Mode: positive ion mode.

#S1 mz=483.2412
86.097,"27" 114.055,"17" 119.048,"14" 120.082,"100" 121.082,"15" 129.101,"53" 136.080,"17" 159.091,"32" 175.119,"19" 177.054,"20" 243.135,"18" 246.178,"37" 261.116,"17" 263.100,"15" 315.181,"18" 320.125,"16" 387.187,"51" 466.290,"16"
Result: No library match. No formula scored well. Small ions: 159.091 C10H11N2+, 114.055 C5H8NO2+, 86.097 C5H12N+. Possible markers: 159.091 (tryptophan immonium), 86.097 (leucine or isoleucine immonium). Retention 4.2 min.

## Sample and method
Organism: Mus musculus
Mass spectrometer: maXis
Study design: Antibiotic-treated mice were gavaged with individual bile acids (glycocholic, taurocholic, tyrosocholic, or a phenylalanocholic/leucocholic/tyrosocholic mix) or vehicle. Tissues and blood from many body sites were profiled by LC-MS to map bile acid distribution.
Extract: methanol-water (7:3)
Health: healthy
Material: caecum
Treatment: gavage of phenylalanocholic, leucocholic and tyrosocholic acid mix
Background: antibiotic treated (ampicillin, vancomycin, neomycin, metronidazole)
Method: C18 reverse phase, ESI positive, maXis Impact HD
Dataset: Antibiotic Mice All Tissue
